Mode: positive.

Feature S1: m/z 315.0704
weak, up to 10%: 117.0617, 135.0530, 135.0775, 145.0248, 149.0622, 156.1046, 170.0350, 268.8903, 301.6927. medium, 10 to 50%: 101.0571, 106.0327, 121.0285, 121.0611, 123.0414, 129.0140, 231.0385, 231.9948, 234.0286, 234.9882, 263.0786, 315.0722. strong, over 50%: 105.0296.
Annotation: Ion formula probably C14H11N4O5+. A better scan would help confirm this. Estimated probability 0.68. It comes off at 25 s.
Fragment ions: 105.0296 = C2H5N2O3+ | 121.0285 = C7H5O2+ | 145.0248 = C4H5N2O4+ | 231.0385 = C11H7N2O4+ loss of C3H4N2O | 315.0722 = C14H11N4O5+ precursor

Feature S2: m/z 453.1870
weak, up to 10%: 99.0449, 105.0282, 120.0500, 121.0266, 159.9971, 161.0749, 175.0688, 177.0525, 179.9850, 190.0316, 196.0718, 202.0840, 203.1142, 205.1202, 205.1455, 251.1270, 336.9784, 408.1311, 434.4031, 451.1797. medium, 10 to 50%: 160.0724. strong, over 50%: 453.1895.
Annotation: Ion C21H29N2O9+, likely [M+H]+ of C21H28N2O9; structure open. A better scan would help confirm this. Estimated probability 0.90. It comes off at 76 s.
Fragment ions: 99.0449 = C5H7O2+ | 105.0282 = C2H5N2O3+ | 121.0266 = C7H5O2+ | 177.0525 = C10H9O3+ | 202.0840 = C12H12NO2+ | 205.1202 = C13H17O2+ | 251.1270 = C14H19O4+ | 408.1311 = C19H22NO9+ loss of C2H7N | 453.1895 = C21H29N2O9+ precursor
Candidates for C21H28N2O9 [M+H]+, with the chance of each: CN(C)CCc1c[nH]c2ccc(OC3OC(COC(=O)CC(=O)O)C(O)C(O)C3O)cc12 (in silico) (0.10) | CN(C)CCc1c[nH]c2cccc(OC3OC(COC(=O)CC(=O)O)C(O)C(O)C3O)c12 (in silico) (0.05) | not listed (0.85)

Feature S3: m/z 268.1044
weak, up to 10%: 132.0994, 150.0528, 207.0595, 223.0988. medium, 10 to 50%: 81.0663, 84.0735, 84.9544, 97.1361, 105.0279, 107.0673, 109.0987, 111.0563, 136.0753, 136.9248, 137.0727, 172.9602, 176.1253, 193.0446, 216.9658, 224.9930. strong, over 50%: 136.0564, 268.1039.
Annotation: Composition C10H14N5O4+; not identified further. A better scan would help confirm this. Some main peaks are unassigned, so the spectrum may be mixed. It comes off at 30 s.

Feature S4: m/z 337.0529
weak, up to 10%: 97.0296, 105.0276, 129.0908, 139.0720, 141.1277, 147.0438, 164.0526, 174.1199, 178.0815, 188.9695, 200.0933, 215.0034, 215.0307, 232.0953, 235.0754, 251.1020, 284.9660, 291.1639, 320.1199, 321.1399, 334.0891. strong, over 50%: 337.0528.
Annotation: Composition C13H14NaO9+; not identified further. This ion alone may not settle the call. It comes off at 72 s.

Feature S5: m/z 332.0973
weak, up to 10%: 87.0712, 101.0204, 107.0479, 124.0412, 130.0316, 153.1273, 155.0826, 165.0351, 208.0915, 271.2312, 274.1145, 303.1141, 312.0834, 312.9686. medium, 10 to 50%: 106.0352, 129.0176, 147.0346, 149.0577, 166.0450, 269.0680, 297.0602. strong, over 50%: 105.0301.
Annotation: Composition C13H18NO9+; not identified further. A better scan would help confirm this. Some main peaks are unassigned, so the spectrum may be mixed. It comes off at 74 s.

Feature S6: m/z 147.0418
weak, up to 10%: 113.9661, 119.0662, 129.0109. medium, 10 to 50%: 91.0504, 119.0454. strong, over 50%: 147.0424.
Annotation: Ion C7H8NaO2+, likely [M+Na]+ of C7H8O2; structure open. A better scan would help confirm this. Estimated probability 0.73. It comes off at 77 s.
Fragment ions: 119.0454 = C6H8NaO+ loss of CO | 147.0424 = C7H8NaO2+ precursor

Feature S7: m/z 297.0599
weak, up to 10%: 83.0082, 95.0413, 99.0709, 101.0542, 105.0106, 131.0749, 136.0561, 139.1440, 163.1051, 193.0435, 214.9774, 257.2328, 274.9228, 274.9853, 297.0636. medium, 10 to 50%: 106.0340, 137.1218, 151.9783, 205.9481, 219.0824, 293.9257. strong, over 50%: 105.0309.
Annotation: Ion formula probably C13H13O8+. A better scan would help confirm this. Some main peaks are unassigned, so the spectrum may be mixed. It comes off at 60 s.

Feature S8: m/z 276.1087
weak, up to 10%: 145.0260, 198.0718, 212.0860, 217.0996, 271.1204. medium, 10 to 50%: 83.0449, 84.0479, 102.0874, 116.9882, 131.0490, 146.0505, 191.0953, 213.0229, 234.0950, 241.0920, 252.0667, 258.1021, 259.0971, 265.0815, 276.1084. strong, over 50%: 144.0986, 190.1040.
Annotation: Ion formula probably C11H18NO7+. A better scan would help confirm this. It comes off at 79 s.

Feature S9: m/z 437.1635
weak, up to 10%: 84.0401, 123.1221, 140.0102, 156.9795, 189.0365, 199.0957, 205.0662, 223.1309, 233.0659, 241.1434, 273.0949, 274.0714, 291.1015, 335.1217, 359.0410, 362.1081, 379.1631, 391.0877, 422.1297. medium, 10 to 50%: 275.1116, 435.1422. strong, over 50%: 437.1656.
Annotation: Composition C16H30NaO12+; not identified further. This ion alone may not settle the call. It comes off at 80 s.

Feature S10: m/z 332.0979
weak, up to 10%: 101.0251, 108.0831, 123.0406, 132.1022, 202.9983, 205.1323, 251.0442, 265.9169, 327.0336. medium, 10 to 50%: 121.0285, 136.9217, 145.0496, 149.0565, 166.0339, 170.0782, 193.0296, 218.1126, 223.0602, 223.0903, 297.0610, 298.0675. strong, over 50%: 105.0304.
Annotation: Composition C13H18NO9+; not identified further. A better scan would help confirm this. Some main peaks are unassigned, so the spectrum may be mixed. It comes off at 32 s.

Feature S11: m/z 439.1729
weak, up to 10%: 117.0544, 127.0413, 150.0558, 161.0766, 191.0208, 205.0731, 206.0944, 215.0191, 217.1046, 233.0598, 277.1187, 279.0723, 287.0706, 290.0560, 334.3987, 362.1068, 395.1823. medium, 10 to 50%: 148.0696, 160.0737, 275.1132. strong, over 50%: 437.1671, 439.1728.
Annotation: Composition C20H27N2O9+; not identified further. A better scan would help confirm this. It comes off at 76 s.

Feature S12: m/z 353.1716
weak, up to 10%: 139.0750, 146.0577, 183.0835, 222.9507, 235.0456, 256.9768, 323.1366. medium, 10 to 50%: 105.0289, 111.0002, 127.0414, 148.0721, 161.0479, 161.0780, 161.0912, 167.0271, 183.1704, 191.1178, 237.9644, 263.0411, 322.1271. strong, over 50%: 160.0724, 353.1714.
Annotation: [M+H]+ of C17H24N2O6; a weak lead is CNCCc1c[nH]c2ccc(OC3OC(CO)C(O)C(O)C3O)cc12 or something close to it. A better scan would help confirm this. Estimated probability 0.56. It comes off at 41 s.
Fragment ions: 105.0289 = C2H5N2O3+ | 139.0750 = C8H11O2+ | 161.0912 = C6H13N2O3+ | 191.1178 = C11H15N2O+ | 322.1271 = C16H20NO6+ loss of CH5N | 353.1714 = C17H25N2O6+ precursor
Candidates for C17H24N2O6 [M+H]+, with the chance of each: CNCCc1c[nH]c2ccc(OC3OC(CO)C(O)C(O)C3O)cc12 (0.56) | CNCCc1c[nH]c2cc(OC3OC(CO)C(O)C(O)C3O)ccc12 (in silico) (0.03) | not listed (0.41)

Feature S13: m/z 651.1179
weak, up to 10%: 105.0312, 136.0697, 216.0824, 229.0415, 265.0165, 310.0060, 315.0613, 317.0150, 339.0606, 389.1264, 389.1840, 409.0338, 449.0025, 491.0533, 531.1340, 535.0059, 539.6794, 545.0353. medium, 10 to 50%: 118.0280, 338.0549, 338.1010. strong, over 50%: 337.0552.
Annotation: Ion formula probably C26H28NaO18+. A better scan would help confirm this. Estimated probability 0.78. It comes off at 66 s.
Fragment ions: 105.0312 = C5H6NaO+ | 317.0150 = C11H9O11+ | 337.0552 = C15H13O9+ | 409.0338 = C15H14NaO12+

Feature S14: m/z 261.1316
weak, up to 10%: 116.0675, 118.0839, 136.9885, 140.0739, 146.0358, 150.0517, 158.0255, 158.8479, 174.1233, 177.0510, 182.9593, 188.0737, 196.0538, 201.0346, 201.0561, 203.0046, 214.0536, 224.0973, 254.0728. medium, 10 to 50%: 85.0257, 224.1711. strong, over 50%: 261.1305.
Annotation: Composition C10H22NaO6+; not identified further. This ion alone may not settle the call. It comes off at 79 s.

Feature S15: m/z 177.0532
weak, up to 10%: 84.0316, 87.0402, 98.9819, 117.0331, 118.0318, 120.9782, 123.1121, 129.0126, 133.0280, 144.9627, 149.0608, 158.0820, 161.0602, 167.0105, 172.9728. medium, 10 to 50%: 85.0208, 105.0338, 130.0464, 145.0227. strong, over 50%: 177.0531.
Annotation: Composition C10H9O3+; not identified further. A better scan would help confirm this. It comes off at 22 s.

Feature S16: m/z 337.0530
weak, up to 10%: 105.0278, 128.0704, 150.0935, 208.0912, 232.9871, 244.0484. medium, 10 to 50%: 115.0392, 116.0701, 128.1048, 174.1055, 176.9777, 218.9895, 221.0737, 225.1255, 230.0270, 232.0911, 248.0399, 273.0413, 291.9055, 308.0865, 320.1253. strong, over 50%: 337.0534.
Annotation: Ion formula probably C13H14NaO9+. This ion alone may not settle the call. It comes off at 23 s.

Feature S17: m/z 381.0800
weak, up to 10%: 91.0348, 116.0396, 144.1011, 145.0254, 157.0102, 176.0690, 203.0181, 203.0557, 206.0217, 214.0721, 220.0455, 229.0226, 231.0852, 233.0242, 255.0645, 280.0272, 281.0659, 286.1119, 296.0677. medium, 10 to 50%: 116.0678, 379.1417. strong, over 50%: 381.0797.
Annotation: Ion formula probably C12H22KO11+. This ion alone may not settle the call. It comes off at 17 s.

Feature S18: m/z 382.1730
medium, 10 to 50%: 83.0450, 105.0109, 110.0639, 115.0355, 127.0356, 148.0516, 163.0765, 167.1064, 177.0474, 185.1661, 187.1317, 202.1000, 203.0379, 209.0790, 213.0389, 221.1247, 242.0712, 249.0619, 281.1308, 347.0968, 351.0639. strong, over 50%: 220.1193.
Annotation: Composition C15H28NO10+; not identified further. A better scan would help confirm this. It comes off at 75 s.

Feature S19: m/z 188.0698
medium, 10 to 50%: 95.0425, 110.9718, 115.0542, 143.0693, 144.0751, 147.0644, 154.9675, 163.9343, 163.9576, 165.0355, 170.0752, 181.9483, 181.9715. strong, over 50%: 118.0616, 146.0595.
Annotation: Precursor loses C2H2O to 146.0595. Small ions: 115.0542 C9H7+. No confident formula. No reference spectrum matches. It comes off at 74 s.

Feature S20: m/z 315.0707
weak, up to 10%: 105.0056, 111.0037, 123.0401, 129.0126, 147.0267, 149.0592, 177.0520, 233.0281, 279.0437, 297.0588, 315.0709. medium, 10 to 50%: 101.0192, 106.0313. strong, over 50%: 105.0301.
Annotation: Composition C13H15O9+; not identified further. This ion alone may not settle the call. Some main peaks are unassigned, so the spectrum may be mixed. It comes off at 72 s.

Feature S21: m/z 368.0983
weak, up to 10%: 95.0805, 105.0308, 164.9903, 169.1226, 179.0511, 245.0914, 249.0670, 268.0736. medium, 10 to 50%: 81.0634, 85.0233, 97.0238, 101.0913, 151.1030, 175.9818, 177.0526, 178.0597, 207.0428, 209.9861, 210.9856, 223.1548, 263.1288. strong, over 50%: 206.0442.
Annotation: Ion C16H18NO9+, likely [M+H]+ of C16H17NO9; structure open. A better scan would help confirm this. Estimated probability 0.92. It comes off at 74 s.
Fragment ions: 175.9818 = C4H2NO7+ | 177.0526 = C10H9O3+ | 206.0442 = C10H8NO4+ | 209.9861 = C4H4NO9+
Candidates for C16H17NO9 [M+H]+, with the chance of each: Xanthurenate-8-O-glucoside, O=C(O)c1cc(O)c2cccc(OC3OC(CO)C(O)C(O)C3O)c2n1 (0.15) | not listed (0.85)

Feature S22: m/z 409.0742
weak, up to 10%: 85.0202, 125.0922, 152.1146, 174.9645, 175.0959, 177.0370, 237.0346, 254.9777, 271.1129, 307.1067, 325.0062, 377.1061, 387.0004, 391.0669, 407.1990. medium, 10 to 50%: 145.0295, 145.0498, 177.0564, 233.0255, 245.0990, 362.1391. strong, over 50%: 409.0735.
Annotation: Ion formula probably C16H18NaO11+. It comes off at 79 s.

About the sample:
Organism or sample type: Citrus sinensis
Acquired on: maXis 4G
Material: leaf
Extract: ethanol (100%)
Data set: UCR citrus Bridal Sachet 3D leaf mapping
